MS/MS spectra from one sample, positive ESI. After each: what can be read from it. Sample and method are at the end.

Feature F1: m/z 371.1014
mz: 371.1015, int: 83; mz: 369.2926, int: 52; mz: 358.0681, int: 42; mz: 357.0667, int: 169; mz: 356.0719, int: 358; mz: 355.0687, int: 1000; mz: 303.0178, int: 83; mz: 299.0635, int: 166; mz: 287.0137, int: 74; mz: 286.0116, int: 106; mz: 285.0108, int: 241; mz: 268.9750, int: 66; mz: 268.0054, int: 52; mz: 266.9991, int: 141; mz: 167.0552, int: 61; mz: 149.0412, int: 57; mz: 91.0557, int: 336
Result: Likely siloxane background ion. Retention 7.6 min.

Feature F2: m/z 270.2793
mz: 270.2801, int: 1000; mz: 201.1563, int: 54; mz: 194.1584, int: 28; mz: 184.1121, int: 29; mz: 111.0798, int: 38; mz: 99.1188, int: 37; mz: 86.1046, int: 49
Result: The ion is C17H36NO+. A better scan would help confirm this. Retention 7.6 min.

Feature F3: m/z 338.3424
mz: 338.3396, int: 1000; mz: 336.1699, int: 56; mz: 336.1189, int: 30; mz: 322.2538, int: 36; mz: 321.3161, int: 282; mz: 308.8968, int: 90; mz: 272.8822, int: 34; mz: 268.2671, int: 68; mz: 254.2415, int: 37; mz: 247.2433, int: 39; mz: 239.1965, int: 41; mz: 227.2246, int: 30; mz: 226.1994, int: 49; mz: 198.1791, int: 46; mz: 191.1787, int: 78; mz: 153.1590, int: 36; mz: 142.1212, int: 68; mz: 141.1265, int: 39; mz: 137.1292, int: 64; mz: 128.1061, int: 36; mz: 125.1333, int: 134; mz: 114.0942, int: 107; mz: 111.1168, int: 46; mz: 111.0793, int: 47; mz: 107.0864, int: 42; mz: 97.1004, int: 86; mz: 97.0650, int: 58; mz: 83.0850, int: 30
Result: Tentatively the lipid FA 22:1 amide (C22H43NO, [M+H]+). Retention 7.7 min.

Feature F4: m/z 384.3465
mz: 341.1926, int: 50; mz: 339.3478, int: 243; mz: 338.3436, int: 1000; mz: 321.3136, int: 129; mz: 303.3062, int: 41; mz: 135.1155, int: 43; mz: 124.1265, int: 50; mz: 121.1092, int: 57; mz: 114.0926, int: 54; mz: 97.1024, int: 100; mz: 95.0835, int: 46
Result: Tentative composition C23H46NO3+. A better scan would help confirm this. Retention 7.7 min.

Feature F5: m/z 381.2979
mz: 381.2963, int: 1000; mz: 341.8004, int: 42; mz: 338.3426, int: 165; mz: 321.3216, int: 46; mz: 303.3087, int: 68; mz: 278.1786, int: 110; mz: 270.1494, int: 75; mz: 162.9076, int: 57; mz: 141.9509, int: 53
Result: Tentative composition C23H41O4+. A better scan would help confirm this. Retention 7.8 min.

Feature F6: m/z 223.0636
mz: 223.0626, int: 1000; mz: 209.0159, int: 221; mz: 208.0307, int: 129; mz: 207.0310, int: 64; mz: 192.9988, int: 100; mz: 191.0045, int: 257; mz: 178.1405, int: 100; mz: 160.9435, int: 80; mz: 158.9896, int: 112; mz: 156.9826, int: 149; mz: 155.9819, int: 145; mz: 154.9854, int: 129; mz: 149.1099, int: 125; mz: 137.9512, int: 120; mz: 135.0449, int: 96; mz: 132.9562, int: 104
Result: Tentative composition C9H19S3+. A better scan would help confirm this. Some main peaks are unassigned, so the spectrum may be mixed. Retention 8.1 min.

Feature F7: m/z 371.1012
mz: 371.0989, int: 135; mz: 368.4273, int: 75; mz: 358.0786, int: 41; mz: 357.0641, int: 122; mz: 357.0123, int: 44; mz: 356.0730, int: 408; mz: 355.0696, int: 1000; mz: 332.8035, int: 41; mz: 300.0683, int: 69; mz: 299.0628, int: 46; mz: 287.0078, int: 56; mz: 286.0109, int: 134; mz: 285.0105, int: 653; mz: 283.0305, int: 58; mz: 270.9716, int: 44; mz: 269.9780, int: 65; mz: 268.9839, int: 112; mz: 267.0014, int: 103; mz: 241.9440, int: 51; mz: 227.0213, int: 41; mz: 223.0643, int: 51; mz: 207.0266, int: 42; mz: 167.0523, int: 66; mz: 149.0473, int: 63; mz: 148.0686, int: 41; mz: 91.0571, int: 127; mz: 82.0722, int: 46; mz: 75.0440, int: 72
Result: Likely siloxane background ion. Retention 8.1 min.

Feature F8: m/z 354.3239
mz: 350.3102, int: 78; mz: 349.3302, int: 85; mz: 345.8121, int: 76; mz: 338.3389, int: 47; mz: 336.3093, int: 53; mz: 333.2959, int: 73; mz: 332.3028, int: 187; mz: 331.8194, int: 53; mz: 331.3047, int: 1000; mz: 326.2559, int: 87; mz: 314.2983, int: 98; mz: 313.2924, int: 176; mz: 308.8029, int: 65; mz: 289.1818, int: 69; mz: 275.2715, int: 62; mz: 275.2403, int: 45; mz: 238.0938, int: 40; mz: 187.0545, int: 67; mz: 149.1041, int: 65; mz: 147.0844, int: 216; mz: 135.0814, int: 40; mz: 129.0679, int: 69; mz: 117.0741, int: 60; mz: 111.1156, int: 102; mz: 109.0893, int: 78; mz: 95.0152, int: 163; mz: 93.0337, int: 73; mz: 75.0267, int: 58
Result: By mass alone: 111.1156 C8H15+, 93.0337 C6H5O+. Formula: undetermined. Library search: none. Retention 8.2 min.

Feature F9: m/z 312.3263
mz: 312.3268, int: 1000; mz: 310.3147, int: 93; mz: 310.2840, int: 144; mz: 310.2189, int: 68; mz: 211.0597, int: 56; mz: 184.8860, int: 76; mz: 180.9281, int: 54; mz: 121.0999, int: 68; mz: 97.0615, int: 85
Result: Tentative composition C20H42NO+. A better scan would help confirm this. Retention 8.3 min.

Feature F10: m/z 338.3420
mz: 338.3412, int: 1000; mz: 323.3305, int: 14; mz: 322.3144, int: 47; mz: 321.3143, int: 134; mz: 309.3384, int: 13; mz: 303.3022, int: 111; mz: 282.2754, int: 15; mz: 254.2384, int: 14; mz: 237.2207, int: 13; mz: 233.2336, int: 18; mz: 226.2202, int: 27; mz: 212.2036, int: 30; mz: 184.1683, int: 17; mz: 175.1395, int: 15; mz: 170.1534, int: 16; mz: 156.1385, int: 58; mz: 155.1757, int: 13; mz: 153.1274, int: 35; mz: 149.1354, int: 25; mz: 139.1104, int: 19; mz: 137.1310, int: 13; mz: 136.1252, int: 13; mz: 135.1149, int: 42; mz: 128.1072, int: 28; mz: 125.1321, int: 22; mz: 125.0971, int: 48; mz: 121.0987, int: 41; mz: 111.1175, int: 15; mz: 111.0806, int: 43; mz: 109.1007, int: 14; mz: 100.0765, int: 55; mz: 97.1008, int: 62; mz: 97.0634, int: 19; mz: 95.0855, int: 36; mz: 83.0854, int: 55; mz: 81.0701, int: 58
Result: C22H44NO+; most likely C22H43NO as [M+H]+. No structure assigned. Likely class: Fatty Acyls. Retention 8.4 min.
Peak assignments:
  m/z 81.0701 C6H9+
  m/z 83.0854 C6H11+
  m/z 95.0855 C7H11+
  m/z 97.1008 C7H13+
  m/z 100.0765 C5H10NO+
  m/z 109.1007 C8H13+
  m/z 111.0806 C7H11O+
  m/z 111.1175 C8H15+
  m/z 125.1321 C9H17+
  m/z 128.1072 C7H14NO+
  m/z 139.1104 C9H15O+
  m/z 153.1274 C10H17O+
  m/z 156.1385 C9H18NO+
  m/z 170.1534 C10H20NO+
  m/z 184.1683 C11H22NO+
  m/z 237.2207 C16H29O+
  m/z 303.3022 C22H39+ (loss of H2O + NH3)
  m/z 321.3143 C22H41O+ (loss of NH3)
  m/z 338.3412 C22H44NO+ (precursor)

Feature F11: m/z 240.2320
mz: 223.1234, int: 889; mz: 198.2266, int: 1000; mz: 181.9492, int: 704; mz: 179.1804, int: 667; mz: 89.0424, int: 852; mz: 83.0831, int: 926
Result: Tentative composition C15H30NO+. Some main peaks are unassigned, so the spectrum may be mixed. Retention 8.4 min.

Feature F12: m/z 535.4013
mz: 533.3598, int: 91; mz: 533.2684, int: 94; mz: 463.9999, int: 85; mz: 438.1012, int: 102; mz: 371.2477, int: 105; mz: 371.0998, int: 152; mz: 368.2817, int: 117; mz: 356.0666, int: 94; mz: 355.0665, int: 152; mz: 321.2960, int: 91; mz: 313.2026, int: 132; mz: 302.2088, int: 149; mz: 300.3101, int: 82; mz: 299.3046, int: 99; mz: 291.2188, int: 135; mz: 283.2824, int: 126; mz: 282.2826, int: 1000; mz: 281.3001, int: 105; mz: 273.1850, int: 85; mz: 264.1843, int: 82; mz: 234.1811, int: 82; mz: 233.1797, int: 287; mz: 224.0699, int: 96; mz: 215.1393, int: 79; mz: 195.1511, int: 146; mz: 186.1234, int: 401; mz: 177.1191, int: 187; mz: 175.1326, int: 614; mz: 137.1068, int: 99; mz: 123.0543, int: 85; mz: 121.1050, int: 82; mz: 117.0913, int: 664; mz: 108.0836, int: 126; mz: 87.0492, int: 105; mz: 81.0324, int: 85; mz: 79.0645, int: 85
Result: By mass alone: 137.1068 C8H13N2+, 117.0913 C6H13O2+. Formula: undetermined. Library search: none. Retention 8.7 min.

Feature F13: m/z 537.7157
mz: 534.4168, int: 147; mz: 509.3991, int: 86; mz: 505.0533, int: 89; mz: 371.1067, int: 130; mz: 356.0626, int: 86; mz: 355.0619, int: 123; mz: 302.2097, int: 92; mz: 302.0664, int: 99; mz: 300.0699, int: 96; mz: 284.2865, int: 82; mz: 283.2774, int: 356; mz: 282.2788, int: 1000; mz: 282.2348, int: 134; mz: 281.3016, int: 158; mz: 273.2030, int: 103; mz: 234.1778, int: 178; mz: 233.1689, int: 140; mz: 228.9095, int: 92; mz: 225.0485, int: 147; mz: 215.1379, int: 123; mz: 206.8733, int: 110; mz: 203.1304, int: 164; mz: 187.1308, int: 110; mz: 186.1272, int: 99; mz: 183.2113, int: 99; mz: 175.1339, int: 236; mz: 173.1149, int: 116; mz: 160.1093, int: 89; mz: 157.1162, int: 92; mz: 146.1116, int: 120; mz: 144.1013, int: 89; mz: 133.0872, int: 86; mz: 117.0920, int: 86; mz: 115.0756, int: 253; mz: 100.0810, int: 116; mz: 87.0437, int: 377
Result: By mass alone: 115.0756 C6H11O2+, 87.0437 C4H7O2+. Formula: undetermined. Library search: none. Retention 8.7 min.

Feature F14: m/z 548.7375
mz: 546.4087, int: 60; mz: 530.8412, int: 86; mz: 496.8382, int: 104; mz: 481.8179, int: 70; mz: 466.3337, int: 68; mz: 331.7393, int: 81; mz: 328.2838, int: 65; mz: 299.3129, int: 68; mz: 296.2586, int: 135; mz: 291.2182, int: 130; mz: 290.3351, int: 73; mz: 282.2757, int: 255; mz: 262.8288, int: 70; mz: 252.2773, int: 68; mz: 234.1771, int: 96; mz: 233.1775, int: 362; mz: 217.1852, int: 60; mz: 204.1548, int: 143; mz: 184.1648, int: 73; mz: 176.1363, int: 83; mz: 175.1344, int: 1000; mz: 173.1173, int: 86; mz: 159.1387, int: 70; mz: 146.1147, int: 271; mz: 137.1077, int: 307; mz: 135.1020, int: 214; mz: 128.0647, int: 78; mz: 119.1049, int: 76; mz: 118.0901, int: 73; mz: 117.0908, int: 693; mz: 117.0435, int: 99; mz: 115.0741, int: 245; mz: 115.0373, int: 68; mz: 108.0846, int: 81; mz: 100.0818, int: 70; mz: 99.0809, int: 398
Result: By mass alone: 173.1173 C9H17O3+, 137.1077 C8H13N2+, 135.1020 C6H15O3+, 99.0809 C6H11O+. Formula: undetermined. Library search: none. Retention 8.8 min.

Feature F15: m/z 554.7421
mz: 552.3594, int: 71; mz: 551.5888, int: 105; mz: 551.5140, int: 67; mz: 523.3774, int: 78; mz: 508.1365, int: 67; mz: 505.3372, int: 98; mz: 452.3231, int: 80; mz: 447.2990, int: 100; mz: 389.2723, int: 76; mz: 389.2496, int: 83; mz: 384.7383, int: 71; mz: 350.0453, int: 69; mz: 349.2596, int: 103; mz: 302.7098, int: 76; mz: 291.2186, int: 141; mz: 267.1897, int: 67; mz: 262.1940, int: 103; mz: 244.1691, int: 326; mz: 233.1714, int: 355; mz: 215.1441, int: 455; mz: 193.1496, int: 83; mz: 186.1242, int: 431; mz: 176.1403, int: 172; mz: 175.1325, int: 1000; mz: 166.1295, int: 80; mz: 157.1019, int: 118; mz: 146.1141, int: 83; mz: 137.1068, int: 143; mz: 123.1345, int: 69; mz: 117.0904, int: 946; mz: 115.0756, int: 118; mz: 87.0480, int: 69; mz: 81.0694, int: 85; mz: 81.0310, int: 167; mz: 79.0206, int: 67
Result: By mass alone: 157.1019 C12H13+, 137.1068 C8H13N2+, 115.0756 C6H11O2+, 81.0694 C6H9+. Formula: undetermined. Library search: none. Retention 8.8 min.

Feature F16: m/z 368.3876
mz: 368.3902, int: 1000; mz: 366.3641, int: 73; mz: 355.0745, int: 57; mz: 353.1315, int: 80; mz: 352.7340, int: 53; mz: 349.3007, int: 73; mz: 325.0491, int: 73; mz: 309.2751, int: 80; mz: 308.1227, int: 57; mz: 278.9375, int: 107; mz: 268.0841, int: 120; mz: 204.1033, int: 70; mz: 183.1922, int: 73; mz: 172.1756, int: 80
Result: Tentative composition C24H50NO+. A better scan would help confirm this. Retention 8.8 min.

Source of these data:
Organism listed for the study: Homo sapiens
Mass spectrometer: maXis
Study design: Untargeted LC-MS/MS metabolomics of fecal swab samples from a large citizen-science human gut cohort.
Dataset: AmericanGut3K dataset
